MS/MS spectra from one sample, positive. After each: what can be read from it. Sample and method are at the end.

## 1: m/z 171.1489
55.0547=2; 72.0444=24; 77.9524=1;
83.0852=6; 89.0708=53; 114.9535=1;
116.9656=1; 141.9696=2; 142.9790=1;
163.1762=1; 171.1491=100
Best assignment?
Ion C9H19N2O+, likely [M+H]+ of C9H18N2O; structure open. RT = 1185 s.
Structure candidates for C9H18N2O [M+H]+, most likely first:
  0.28 3-Cyclohexyl-1,1-dimethylurea, CN(C)C(=O)NC1CCCCC1
  0.72 not listed
Peak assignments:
  55.0547: C4H7+
  72.0444: C3H6NO+ (loss of C6H13N)
  83.0852: C6H11+ (loss of C3H8N2O)
  89.0708: C3H9N2O+ (loss of C6H10)
  171.1491: precursor

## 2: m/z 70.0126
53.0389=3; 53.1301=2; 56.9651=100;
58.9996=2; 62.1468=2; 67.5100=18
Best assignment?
Reads as inorganic or metal-containing ion. A better scan would help confirm this. RT = 1183 s

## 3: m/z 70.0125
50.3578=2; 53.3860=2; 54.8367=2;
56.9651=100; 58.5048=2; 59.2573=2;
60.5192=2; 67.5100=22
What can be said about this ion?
Reads as inorganic or metal-containing ion. A better scan would help confirm this. RT = 1191 s

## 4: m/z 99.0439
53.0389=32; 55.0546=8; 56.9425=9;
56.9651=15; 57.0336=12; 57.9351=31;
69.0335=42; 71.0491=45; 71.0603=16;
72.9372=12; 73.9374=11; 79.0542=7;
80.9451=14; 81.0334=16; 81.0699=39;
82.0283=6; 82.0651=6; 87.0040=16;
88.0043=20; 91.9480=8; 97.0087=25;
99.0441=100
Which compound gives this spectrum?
The ion is C5H7O2+. RT = 1193 s

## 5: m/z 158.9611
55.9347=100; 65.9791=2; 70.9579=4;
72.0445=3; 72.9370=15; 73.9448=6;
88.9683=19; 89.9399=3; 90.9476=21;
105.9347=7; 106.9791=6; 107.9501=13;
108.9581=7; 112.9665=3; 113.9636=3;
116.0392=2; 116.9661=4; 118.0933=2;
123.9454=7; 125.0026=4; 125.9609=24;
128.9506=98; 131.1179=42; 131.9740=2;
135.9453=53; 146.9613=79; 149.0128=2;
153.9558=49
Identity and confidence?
Reads as inorganic or metal-containing ion. RT = 1192 s

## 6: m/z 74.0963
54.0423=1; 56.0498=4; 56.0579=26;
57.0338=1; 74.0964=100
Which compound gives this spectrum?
The ion is C4H12N+. RT = 1190 s

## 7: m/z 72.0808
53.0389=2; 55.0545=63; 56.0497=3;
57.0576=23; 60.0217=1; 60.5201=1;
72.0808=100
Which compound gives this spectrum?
Ion C4H10N+, likely [M+H]+ of C4H9N; structure open. RT = 1186 s.
Structure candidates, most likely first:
  0.12 Pyrrolidine, C1CCNC1 as [M+H]+
  0.05 1-amino-2-methylpropan-2-ol, CC(C)(O)CN as [M+H-H2O]+
  0.83 not listed
Peak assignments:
  55.0545: C4H7+ (loss of NH3)
  56.0497: C3H6N+ (loss of CH4)
  72.0808: precursor

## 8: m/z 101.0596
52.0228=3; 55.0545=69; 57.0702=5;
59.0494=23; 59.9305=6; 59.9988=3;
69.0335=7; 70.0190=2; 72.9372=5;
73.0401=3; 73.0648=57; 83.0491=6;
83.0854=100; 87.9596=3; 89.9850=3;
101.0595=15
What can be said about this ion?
Ion C5H9O2+, likely [M+H]+ of C5H8O2; structure open. RT = 1189 s.
Structure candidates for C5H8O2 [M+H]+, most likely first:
  0.20 Methyl methacrylate, C=C(C)C(=O)OC
  0.05 Tiglic acid, CC=C(C)C(=O)O
  0.75 not listed
Peak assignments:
  55.0545: C4H7+ (loss of CH2O2)
  57.0702: C4H9+ (loss of CO2)
  59.0494: C3H7O+ (loss of C2H2O)
  69.0335: C4H5O+ (loss of CH4O)
  73.0648: C4H9O+ (loss of CO)
  83.0491: C5H7O+ (loss of H2O)
  101.0595: precursor

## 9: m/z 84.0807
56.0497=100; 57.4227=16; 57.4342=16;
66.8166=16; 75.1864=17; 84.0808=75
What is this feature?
Ion C5H10N+, likely [M+H]+ of C5H9N; structure open. A better scan would help confirm this. RT = 1191 s.
Structure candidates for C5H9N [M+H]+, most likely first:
  0.12 2-Methylbutyronitrile, CCC(C)C#N
  0.04 1-methyl-1-azaspiro[2.2]pentane, CN1CC12CC2
  0.84 not listed
Peak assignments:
  56.0497: C3H6N+ (loss of C2H4)
  84.0808: precursor

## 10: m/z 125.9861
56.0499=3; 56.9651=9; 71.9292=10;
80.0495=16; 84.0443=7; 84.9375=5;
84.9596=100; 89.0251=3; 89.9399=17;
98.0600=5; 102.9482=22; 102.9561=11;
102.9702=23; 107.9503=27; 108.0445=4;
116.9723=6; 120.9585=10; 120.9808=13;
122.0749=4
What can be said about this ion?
Reads as inorganic or metal-containing ion. RT = 1183 s

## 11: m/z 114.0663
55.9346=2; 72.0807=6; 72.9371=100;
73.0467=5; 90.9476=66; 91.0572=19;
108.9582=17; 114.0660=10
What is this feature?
Ion formula probably C4H8N3O+. This spectrum alone may not be enough to confirm it. Some main peaks are unassigned, so the spectrum may be mixed. RT = 1191 s

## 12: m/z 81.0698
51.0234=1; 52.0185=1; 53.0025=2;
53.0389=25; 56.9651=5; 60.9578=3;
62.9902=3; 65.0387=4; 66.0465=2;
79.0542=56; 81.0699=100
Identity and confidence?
The ion is C6H9+. RT = 1184 s

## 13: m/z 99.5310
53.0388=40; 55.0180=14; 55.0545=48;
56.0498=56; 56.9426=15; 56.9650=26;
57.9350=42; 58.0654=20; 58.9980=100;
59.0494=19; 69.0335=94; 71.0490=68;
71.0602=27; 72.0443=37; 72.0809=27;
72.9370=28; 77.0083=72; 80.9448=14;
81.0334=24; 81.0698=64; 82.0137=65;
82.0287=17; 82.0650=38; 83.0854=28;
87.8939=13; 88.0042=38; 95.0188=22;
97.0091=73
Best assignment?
Unassigned. RT = 1193 s

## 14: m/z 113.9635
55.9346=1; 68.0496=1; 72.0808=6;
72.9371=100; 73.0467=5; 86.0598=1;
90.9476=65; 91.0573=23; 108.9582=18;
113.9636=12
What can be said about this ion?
Reads as iron adduct ion (FeC2H4NO+). RT = 1193 s

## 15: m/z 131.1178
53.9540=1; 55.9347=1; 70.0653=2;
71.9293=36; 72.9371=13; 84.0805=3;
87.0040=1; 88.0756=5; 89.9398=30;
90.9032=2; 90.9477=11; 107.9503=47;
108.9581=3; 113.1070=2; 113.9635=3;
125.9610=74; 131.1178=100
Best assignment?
The ion is C6H15N2O+. Some main peaks are unassigned, so the spectrum may be mixed. RT = 1185 s

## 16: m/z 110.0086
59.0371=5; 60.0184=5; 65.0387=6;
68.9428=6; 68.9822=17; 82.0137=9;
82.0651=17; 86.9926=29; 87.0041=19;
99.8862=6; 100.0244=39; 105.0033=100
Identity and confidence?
Reads as magnesium adduct ion (MgC3H4NO2+). RT = 1186 s

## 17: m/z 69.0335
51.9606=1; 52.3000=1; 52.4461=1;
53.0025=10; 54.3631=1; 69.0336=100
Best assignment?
The ion is C4H5O+. Another ion of the same compound would help confirm this. RT = 1187 s.
Peak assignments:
  53.0025: C3HO+ (loss of CH4)
  69.0336: precursor

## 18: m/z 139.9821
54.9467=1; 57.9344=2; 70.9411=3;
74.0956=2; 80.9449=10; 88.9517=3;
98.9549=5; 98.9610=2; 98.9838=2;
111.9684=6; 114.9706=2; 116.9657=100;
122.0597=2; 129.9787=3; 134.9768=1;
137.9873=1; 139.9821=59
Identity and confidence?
Reads as inorganic or metal-containing ion. RT = 1186 s

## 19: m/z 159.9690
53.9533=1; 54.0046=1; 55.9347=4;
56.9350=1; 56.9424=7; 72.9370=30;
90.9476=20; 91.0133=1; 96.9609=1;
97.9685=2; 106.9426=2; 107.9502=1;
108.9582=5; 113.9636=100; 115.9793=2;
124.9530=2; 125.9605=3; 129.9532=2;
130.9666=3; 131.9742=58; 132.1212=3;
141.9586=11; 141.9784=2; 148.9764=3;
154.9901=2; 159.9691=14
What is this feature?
Reads as inorganic or metal-containing ion. RT = 1192 s

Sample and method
Organism or sample type: Homo sapiens
Sample metadata: method: LC-MS/MS positive, data-dependent MS2 setting IE0; material: cord serum
Data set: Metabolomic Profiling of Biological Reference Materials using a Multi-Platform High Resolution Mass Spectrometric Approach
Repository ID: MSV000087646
